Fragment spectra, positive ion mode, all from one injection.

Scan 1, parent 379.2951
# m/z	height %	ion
163.0735	4
175.0759	4	C11H11O2+
245.1879	3
273.1876	4
290.2129	3
344.2577	8	C22H34NO2+ loss of H2O + NH3
345.2605	4
361.2847	64	C22H37N2O2+ loss of H2O
362.2874	11
379.2951	100	C22H39N2O3+ precursor
Likely formula C22H38N2O3 ([M+H]+, ion C22H39N2O3+). Eluted at 263 s.

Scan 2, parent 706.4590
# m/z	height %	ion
89.0596	18	C4H9O2+
133.0841	13
143.1061	100	C8H15O2+
300.1939	6	C19H26NO2+
379.2928	7
458.2726	6
689.4363	16
704.2231	8
704.4210	8
706.4568	60	C32H68NO15+ precursor
Ion formula probably C32H68NO15+. This scan alone may not settle the call. Eluted at 264 s.

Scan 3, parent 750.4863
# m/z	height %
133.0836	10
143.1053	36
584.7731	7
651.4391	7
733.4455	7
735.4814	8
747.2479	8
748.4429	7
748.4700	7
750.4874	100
Ion formula probably C34H72NO16+. This scan alone may not settle the call. Eluted at 265 s.

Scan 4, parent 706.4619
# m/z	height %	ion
143.1064	100	C8H15O2+
155.0989	9
191.0270	10
223.1458	12
666.8438	10
689.4203	22
690.3975	12
702.8725	10
704.4312	10
706.4601	62	C32H68NO15+ precursor
Ion formula probably C32H68NO15+. This scan alone may not settle the call. Eluted at 265 s.

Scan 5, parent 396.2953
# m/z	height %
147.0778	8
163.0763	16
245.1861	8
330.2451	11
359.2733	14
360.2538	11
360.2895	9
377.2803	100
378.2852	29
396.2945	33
Formula: undetermined. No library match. Eluted at 269 s.

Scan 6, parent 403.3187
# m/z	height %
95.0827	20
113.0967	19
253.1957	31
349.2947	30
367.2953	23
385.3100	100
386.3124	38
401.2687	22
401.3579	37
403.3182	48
Composition C26H43O3+; not identified further. This scan alone may not settle the call. Some main peaks are unassigned, so the spectrum may be mixed. Eluted at 270 s.

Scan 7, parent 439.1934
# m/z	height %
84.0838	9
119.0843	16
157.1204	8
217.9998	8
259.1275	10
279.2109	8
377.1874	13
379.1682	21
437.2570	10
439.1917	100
Composition C20H32NaO9+; not identified further. This scan alone may not settle the call. Eluted at 271 s.

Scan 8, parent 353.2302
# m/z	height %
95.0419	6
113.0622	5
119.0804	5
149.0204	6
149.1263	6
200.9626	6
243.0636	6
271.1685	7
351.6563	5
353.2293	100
Ion formula probably C20H33O5+. This scan alone may not settle the call. Eluted at 271 s.

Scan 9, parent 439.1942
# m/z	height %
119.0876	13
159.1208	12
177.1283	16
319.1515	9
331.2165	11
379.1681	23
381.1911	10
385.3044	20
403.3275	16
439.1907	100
Ion formula probably C20H32NaO9+. This scan alone may not settle the call. Eluted at 271 s.

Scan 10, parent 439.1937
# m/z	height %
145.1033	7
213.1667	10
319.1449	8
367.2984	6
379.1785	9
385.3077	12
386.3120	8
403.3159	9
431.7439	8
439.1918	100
Ion formula probably C20H32NaO9+. This scan alone may not settle the call. Eluted at 272 s.

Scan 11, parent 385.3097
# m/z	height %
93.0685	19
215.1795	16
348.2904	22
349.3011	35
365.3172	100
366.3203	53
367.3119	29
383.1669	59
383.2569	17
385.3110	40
Ion formula probably C26H41O2+. This scan alone may not settle the call. Some main peaks are unassigned, so the spectrum may be mixed. Eluted at 272 s.

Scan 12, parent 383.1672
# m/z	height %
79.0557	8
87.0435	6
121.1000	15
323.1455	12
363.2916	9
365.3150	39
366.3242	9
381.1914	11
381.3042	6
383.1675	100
Ion formula probably C17H28NaO8+. This scan alone may not settle the call. Eluted at 274 s.

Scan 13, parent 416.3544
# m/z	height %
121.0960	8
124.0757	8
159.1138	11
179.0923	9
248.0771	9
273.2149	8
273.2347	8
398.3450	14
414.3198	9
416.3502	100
Ion formula probably C27H46NO2+. This scan alone may not settle the call. Eluted at 275 s.

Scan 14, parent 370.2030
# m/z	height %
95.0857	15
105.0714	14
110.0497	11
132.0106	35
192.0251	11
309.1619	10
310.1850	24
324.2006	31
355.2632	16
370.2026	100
Ion formula probably C19H32NO4S+. This scan alone may not settle the call. Eluted at 276 s.

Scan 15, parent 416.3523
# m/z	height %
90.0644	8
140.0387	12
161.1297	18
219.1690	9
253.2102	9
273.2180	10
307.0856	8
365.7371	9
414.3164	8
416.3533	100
Ion formula probably C27H46NO2+. Eluted at 276 s.

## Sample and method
Species: Homo sapiens
Mass spectrometer: maXis impact HD
Study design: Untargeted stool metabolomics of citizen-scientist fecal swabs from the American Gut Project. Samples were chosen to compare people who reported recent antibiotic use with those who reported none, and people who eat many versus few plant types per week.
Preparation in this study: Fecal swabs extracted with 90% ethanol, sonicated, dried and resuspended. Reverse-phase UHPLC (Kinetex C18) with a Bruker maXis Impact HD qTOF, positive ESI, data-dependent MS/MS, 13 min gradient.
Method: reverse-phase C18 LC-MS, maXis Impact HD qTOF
Extract: 90% ethanol-water
Material: stool (fecal swab)
Title: American Gut Phase 1 - Metabolomics
